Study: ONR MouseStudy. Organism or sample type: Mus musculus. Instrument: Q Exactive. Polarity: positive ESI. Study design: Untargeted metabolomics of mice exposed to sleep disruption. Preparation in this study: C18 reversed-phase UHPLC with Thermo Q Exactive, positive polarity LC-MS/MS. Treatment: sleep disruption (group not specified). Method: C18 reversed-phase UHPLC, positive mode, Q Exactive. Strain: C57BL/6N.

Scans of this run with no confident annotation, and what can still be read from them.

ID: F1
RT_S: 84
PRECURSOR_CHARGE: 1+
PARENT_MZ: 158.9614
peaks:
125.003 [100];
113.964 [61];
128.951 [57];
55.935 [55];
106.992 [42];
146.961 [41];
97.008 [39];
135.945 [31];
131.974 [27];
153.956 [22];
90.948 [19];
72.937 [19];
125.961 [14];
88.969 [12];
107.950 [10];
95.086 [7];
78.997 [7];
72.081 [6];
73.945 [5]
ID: Likely inorganic or metal-containing ion.

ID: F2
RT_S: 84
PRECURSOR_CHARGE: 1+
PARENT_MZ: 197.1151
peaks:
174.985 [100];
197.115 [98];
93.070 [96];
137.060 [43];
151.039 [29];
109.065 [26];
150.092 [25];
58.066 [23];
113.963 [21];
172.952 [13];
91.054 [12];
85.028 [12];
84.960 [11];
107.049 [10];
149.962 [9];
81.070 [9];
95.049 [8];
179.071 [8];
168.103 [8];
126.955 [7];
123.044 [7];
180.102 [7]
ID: By mass alone: 58.066 C3H8N+. Formula: undetermined. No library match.

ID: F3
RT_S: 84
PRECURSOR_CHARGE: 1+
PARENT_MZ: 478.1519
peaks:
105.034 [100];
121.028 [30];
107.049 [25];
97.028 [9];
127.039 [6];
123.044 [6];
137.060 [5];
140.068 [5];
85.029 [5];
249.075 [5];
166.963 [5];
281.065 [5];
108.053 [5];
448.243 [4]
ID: By mass alone: 85.029 C4H5O2+. Tentative formulas, best first: C17H29NNaO13+ 0.24. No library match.

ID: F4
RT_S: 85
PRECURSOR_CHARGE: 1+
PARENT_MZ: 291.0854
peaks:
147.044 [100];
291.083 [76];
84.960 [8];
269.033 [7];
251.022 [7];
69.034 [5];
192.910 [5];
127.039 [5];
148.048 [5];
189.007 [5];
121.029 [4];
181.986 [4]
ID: Tentative formulas, best first: C15H15O6+ 0.82. Top candidate: [M+H]+ of C15H14O6. Assuming C15H15O6+: assigned ions: 127.039 C6H7O3+, 121.029 C7H5O2+, 69.034 C4H5O+. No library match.

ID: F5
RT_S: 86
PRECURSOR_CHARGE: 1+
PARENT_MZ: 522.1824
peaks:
85.029 [100] "C4H5O2+";
147.044 [72];
165.055 [66] "C9H9O3+";
71.049 [56] "C4H7O+";
129.055 [56] "C6H9O3+";
147.065 [11] "C6H11O4+";
97.029 [11] "C5H5O2+";
107.049 [11] "C7H7O+";
83.049 [11] "C5H7O+";
140.069 [6];
148.048 [6];
111.044 [6] "C6H7O2+";
100.958 [6];
305.087 [6] "C12H17O9+";
154.098 [5];
89.103 [5];
57.034 [5] "C3H5O+"
ID: Best ion formula, uncertain: C21H32NO14+.

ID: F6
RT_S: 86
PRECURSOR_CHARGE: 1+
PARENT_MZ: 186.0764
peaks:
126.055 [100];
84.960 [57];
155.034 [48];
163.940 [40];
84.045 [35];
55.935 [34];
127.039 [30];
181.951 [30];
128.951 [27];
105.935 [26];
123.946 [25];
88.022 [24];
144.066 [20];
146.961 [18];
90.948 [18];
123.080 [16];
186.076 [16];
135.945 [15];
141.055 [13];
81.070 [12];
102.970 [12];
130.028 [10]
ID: The ion is C8H12NO4+. A better scan would help confirm this.

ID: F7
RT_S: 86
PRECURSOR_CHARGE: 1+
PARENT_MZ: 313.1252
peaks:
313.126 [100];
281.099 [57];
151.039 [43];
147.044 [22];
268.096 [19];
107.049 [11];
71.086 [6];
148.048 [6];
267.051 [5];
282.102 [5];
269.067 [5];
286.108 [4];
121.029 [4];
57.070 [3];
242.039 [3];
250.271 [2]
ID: Precursor loses CH4O to 281.099. By mass alone: 71.086 C5H11+. Tentative formulas, best first: C13H22NaO7+ 0.31. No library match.

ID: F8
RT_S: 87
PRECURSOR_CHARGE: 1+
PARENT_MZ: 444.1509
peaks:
105.034 [100] "C7H5O+";
84.044 [58] "C4H6NO+";
121.028 [31] "C7H5O2+";
97.028 [23] "C5H5O2+";
140.068 [22];
107.049 [13] "C7H7O+";
85.029 [12] "C4H5O2+";
124.039 [11] "C6H6NO2+";
96.044 [8] "C5H6NO+";
121.959 [6];
106.037 [6];
343.193 [6];
134.982 [6];
142.050 [5] "C6H8NO3+"
ID: Best ion formula, uncertain: C19H26NO11+.

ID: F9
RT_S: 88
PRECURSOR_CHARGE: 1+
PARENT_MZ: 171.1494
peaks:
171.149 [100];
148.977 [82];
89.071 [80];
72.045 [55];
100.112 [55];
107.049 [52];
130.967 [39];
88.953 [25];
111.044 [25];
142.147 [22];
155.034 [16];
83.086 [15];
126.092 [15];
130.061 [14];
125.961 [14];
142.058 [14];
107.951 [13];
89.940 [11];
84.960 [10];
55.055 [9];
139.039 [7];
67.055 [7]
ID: C9H19N2O+; most likely C9H18N2O as [M+H]+. No structure assigned.

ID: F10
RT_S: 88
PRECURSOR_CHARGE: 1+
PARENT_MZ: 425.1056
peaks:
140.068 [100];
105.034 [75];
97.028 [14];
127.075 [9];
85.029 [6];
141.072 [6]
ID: Best ion formula, uncertain: C19H21O11+. Some main peaks are unassigned, so the spectrum may be mixed.

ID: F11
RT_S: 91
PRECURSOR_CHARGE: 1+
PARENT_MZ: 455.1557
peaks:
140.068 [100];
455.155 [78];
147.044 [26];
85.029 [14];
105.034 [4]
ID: Best ion formula, uncertain: C21H27O11+. This ion alone may not settle the call.

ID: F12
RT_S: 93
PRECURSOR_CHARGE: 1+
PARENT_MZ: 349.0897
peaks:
349.090 [100] "C15H18NaO8+ (precursor)";
107.049 [21] "C7H7O+";
112.051 [8];
331.078 [7] "C15H16NaO7+ loss of H2O";
313.068 [2];
332.082 [1]
ID: C15H18NaO8+; most likely C15H18O8 as [M+Na]+. No structure assigned. A better scan would help confirm this.
Candidates for C15H18O8 [M+Na]+, with the chance of each: O=C(C=Cc1ccccc1O)OC1OC(CO)C(O)C(O)C1O: 0.06; O=C(O)C=Cc1ccccc1OC1OC(CO)C(O)C(O)C1O: 0.04; O=C(O)C=Cc1ccc(OC2OC(CO)C(O)C(O)C2O)cc1: 0.04; Coumaroyl Hexoside, O=C(C=Cc1ccc(O)cc1)OC1OC(CO)C(O)C(O)C1O: 0.03; none of these: 0.83

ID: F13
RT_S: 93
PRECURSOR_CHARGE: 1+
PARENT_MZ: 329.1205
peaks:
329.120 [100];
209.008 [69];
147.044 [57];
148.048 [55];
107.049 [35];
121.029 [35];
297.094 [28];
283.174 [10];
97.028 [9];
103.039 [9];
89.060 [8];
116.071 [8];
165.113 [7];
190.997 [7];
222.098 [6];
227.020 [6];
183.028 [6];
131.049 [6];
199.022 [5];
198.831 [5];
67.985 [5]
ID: Precursor loses CH4O to 297.094. By mass alone: 116.071 C5H10NO2+, 103.039 C4H7O3+, 89.060 C4H9O2+. Formula: undetermined. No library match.

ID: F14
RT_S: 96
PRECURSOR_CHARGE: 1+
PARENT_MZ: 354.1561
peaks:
248.114 [100] "C11H14N5O2+ loss of C7H6O";
249.117 [12];
354.157 [12] "C18H20N5O3+ (precursor)"
ID: Best ion formula, uncertain: C18H20N5O3+. This ion alone may not settle the call.

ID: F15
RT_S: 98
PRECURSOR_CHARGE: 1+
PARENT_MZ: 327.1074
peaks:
147.044 [100];
165.055 [20] "C9H9O3+ loss of C6H10O5";
148.048 [11];
97.029 [6] "C5H5O2+";
119.049 [5] "C8H7O+"
ID: Likely Coumaroyl Hexoside, O=C(C=Cc1ccc(O)cc1)OC1OC(CO)C(O)C(O)C1O or a close isomer (C15H18O8, [M+H]+). Class: Cinnamic acids and derivatives.
Candidates for C15H18O8 [M+H]+, with the chance of each: Coumaroyl Hexoside, O=C(C=Cc1ccc(O)cc1)OC1OC(CO)C(O)C(O)C1O: 0.32; O=C(O)C=Cc1ccc(OC2OC(CO)C(O)C(O)C2O)cc1: 0.07; O=C(C=Cc1ccccc1O)OC1OC(CO)C(O)C(O)C1O: 0.04; O=C(C=Cc1ccc(O)cc1)OCC1OC(O)C(O)C(O)C1O: 0.03; O=c1ccc2c(o1)CC(OC1OC(CO)C(O)C(O)C1O)C=C2: 0.03; none of these: 0.51
